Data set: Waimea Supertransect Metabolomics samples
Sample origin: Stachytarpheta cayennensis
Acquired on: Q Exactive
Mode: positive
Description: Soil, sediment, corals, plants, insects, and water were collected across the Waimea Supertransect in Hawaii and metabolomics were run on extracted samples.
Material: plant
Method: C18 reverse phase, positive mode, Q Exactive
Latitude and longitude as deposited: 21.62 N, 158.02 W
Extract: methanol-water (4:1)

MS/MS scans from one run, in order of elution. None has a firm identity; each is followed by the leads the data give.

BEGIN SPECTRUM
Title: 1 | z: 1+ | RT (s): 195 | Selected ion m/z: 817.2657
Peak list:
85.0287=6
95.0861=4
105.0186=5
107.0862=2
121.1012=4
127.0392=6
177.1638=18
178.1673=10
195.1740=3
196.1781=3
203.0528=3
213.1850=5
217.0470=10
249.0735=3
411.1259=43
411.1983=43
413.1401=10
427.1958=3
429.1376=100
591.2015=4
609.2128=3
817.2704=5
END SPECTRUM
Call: Fragments with one fitting formula: 127.0392 C6H7O3+, 105.0186 C3H5O4+, 85.0287 C4H5O2+.

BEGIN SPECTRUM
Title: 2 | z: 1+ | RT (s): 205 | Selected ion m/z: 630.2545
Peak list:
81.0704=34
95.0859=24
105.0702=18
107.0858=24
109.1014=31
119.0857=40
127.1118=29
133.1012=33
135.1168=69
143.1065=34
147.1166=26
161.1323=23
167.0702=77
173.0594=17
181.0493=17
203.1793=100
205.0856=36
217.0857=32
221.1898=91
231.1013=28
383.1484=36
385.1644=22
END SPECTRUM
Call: Fragments with one fitting formula: 135.1168 C10H15+, 119.0857 C9H11+, 81.0704 C6H9+. Formula candidates: C32H40NO12+ (score 0.50, explains 100%).

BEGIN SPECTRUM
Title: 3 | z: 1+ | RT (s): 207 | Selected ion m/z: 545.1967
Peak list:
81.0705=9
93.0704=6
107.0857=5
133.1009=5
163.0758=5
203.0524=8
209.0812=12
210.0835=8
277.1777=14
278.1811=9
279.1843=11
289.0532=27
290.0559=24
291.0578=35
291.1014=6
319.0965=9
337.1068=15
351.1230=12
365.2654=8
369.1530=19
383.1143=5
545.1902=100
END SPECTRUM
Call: Fragments with one fitting formula: 107.0857 C8H11+, 93.0704 C7H9+, 81.0705 C6H9+.

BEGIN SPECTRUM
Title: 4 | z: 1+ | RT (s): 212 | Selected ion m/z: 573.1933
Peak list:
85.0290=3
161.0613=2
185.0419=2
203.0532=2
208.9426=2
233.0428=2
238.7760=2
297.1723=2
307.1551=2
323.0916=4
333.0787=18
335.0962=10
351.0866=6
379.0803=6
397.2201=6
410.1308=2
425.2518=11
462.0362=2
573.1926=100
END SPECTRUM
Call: Tentatively Isoeucommin A, COc1cc(C2OCC3C(c4cc(OC)c(O)c(OC)c4)OCC23)ccc1OC1OC(CO)C(O)C(O)C1O or a related isomer (C27H34O12, [M+Na]+). Another ion of the same compound would help confirm this. Estimated probability 0.51.

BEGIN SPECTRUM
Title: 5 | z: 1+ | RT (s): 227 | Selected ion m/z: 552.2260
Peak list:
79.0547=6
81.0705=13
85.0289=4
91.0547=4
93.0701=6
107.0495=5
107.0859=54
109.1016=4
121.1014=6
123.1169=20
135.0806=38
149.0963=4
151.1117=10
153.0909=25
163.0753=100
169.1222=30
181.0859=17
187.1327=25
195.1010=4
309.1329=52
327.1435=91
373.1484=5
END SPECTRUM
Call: C23H38NO14+; most likely C23H34O14 as [M+NH4]+. No structure assigned. Estimated probability 0.82.

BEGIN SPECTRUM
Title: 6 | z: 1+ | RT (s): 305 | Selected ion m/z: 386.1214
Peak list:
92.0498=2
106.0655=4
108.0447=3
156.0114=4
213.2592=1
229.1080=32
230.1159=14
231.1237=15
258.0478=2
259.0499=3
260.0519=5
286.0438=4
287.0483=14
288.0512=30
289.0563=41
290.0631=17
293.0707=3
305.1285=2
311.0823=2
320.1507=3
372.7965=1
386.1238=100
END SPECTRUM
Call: Fragments with one fitting formula: 108.0447 C6H6NO+, 106.0655 C7H8N+.

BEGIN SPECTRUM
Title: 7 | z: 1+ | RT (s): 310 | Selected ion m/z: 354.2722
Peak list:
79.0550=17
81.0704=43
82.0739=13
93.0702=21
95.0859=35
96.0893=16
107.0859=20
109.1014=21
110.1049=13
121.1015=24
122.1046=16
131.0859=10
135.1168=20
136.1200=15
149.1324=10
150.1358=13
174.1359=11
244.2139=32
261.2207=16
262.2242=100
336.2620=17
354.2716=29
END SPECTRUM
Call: Losses from the precursor: H2O to 336.2620. Ion formula probably C21H37O4+. The selected precursor is its M+1 isotope peak.

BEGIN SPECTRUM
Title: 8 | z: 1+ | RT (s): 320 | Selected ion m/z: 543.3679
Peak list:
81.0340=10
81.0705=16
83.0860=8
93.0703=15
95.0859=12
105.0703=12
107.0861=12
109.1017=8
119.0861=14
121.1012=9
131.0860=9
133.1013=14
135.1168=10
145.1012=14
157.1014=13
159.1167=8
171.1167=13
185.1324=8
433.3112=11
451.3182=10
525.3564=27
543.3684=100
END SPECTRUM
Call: The ion is C33H51O6+. Estimated probability 0.98.

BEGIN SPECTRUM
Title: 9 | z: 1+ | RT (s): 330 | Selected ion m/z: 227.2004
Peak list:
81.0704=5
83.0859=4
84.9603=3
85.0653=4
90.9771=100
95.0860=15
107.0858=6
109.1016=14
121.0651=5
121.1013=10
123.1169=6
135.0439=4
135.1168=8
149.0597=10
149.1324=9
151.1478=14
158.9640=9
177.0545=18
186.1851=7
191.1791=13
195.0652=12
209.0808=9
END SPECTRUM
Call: Losses from the precursor: 2 H2O to 191.1791. C14H27O2+; most likely C14H26O2 as [M+H]+. No structure assigned. Some main peaks are unassigned, so the spectrum may be mixed.

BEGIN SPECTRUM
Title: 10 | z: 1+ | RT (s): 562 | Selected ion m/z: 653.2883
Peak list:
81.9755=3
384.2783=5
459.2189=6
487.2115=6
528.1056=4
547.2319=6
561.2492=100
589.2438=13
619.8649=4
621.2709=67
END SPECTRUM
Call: Ion formula probably C37H39N4O7+. The selected precursor is its M+2 isotope peak. Estimated probability 0.50.
